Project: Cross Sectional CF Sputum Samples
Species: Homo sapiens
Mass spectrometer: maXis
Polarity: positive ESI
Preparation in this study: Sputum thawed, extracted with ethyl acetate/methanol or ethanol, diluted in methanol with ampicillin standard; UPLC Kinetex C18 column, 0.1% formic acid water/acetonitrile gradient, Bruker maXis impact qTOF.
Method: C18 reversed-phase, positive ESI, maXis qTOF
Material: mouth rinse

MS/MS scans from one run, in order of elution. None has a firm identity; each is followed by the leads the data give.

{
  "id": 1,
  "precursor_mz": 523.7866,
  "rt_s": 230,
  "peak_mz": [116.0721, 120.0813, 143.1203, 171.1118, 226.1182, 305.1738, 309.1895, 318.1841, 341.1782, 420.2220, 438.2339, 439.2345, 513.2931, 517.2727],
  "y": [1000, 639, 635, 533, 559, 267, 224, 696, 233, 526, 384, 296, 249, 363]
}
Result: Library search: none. No formula scored well. Fragments with one fitting formula: 120.0813 C8H10N+.

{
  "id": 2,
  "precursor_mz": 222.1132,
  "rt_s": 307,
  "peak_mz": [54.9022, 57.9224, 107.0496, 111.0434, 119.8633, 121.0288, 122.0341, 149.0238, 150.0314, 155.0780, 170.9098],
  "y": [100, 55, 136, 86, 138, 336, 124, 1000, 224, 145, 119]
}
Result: Tentative composition C12H16NO3+.
Fragment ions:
- 150.0314 = C8H6O3+•
- 149.0238 = C8H5O3+
- 121.0288 = C7H5O2+
- 111.0434 = C6H7O2+
- 107.0496 = C7H7O+

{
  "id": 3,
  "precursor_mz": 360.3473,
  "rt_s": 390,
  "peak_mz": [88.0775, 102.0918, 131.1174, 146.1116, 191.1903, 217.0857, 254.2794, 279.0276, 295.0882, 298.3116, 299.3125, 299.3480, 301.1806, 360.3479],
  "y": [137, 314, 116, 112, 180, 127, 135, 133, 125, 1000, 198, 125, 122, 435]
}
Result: Tentative composition C21H46NO3+.

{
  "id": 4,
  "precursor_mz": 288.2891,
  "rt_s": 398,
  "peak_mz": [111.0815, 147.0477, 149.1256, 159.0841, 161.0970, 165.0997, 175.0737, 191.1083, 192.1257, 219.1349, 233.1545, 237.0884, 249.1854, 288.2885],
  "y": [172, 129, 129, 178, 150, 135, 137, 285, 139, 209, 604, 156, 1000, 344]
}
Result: Tentative composition C17H38NO2+. Much of the strong signal is not assigned to this ion.

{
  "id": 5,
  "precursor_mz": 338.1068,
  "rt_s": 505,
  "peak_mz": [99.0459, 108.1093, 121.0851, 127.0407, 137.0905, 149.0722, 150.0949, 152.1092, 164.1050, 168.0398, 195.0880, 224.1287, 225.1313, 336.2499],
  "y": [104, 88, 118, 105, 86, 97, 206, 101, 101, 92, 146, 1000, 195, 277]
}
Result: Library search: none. No formula scored well. Fragments with one fitting formula: 168.0398 C6H6N3O3+, 121.0851 C5H13O3+.

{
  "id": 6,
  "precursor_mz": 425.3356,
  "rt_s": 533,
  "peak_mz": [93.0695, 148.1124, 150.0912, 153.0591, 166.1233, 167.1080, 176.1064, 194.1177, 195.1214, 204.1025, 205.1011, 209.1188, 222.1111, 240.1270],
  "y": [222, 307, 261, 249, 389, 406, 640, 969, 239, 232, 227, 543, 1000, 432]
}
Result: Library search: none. Ranked ion formulas (unconfirmed): C24H45N2O4+, score 0.21. Fragments with one fitting formula: 166.1233 C10H16NO+, 148.1124 C10H14N+, 93.0695 C7H9+.

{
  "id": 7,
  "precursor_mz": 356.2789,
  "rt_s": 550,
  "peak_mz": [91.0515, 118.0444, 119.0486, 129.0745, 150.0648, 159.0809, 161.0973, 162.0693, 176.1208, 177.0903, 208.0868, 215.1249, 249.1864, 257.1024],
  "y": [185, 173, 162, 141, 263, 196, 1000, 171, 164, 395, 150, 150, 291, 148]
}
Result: Tentative composition C20H38NO4+. Much of the strong signal is not assigned to this ion.

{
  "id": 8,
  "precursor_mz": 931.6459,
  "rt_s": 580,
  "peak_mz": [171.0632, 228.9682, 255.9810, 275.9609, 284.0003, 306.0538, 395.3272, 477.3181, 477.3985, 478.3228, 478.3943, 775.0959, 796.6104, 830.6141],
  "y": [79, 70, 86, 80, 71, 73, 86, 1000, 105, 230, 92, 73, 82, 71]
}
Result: Tentative composition C53H92N2O9P+. A better scan would help confirm this.

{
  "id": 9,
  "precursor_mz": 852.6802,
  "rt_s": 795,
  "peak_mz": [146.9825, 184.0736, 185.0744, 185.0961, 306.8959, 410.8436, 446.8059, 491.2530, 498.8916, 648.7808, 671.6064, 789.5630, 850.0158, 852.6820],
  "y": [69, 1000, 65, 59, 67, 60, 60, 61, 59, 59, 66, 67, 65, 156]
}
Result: Tentative composition C50H95NO7P+.
Fragment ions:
- 852.6820 = C50H95NO7P+ precursor
- 185.0961 = C13H13O+
- 184.0736 = C5H15NO4P+

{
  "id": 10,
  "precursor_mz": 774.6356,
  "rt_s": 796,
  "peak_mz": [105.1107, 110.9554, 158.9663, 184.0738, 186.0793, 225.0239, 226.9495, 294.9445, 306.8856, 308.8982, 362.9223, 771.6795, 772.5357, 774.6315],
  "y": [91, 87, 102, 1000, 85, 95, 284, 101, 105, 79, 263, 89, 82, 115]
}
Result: Probably PC O-36:1, C44H88NO7P, as [M+H]+.
Fragment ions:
- 774.6315 = C44H89NO7P+ precursor
- 184.0738 = C5H15NO4P+
